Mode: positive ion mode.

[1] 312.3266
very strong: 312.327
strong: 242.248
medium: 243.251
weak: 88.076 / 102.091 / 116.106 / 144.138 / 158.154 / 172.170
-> Tentatively amylamine-C15:0, CCCCCCCCCCCCCCC(=O)NCCCCC or a related isomer (C20H41NO, [M+H]+). Likely class: Fatty Acyls. Confidence 0.53. Retention time: 554 s.
Possible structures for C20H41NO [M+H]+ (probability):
  amylamine-C15:0, CCCCCCCCCCCCCCC(=O)NCCCCC 53%
  CCCCCCCCCCCCCCC(=O)NCCC(C)C (in silico) 5%
  other 42%
Fragment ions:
  88.076 = C4H10NO+
  102.091 = C5H12NO+
  158.154 = C9H20NO+
  242.248 = C15H32NO+ (C5H10 lost)
  312.327 = precursor

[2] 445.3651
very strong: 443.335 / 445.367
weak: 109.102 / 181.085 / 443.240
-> Best ion formula, uncertain: C27H50NaO3+. This ion alone may not settle the call. Much of the strong signal is not assigned to this ion. Retention time: 562 s.

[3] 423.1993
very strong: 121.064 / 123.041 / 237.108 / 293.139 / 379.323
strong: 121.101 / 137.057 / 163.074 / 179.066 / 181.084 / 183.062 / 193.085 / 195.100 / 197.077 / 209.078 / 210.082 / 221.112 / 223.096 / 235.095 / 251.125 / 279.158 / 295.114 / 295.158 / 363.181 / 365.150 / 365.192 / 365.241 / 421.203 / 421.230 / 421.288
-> Best ion formula, uncertain: C20H32NaO8+. Confidence 0.53. Retention time: 581 s.
Fragment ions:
  121.064 = C8H9O+
  121.101 = C9H13+
  137.057 = C6H10NaO2+
  163.074 = C8H12NaO2+
  179.066 = C8H12NaO3+
  181.084 = C8H14NaO3+
  183.062 = C7H12NaO4+
  193.085 = C11H13O3+
  195.100 = C11H15O3+
  197.077 = C8H14NaO4+
  223.096 = C12H15O4+
  235.095 = C13H15O4+
  251.125 = C12H20NaO4+
  279.158 = C16H23O4+
  295.114 = C13H20NaO6+
  365.192 = C18H30NaO6+ (C2H2O2 lost)

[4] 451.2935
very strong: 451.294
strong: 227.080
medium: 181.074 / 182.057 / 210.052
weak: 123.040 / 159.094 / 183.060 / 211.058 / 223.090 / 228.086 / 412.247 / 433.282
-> Composition C26H40N2NaO3+; not identified further. This ion alone may not settle the call. Retention time: 496 s.

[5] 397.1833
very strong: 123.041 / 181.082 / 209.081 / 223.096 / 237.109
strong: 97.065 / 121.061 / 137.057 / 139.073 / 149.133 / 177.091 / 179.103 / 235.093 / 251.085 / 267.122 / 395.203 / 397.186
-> Best ion formula, uncertain: C18H30NaO8+. The call may need more than this one scan. Confidence 0.61. Retention time: 564 s.
Fragment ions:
  97.065 = C6H9O+
  137.057 = C6H10NaO2+
  139.073 = C6H12NaO2+
  149.133 = C11H17+
  177.091 = C11H13O2+
  179.103 = C9H16NaO2+
  223.096 = C12H15O4+
  235.093 = C11H16NaO4+
  267.122 = C14H19O5+
  397.186 = precursor

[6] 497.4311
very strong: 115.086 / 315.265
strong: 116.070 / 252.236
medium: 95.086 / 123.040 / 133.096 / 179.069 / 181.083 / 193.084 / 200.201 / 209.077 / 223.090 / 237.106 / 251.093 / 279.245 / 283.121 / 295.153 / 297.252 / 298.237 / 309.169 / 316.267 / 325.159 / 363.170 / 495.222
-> Best ion formula, uncertain: C29H57N2O4+. A better scan would help confirm this. Retention time: 528 s.

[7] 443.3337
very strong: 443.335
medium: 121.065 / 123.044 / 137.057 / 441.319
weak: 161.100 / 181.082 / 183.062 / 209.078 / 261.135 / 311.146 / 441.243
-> Fragments with one fitting formula: 121.065 C8H9O+. No confident formula. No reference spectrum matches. Retention time: 546 s.

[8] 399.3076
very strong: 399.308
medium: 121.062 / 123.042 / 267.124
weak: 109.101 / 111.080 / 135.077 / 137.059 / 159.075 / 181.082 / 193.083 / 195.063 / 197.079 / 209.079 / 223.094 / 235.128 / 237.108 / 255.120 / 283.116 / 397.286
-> Fragments with one fitting formula: 137.059 C8H9O2+, 109.101 C8H13+. No confident formula. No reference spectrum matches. Retention time: 584 s.

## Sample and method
MS platform: maXis
Material: synthetic N-acyl amide mixture from C15:0 fatty acid
Run type: standard
Method: LC-MS/MS positive mode, maXis Q-ToF
Dataset: Synthetic mixtures of acyl amides
Accession: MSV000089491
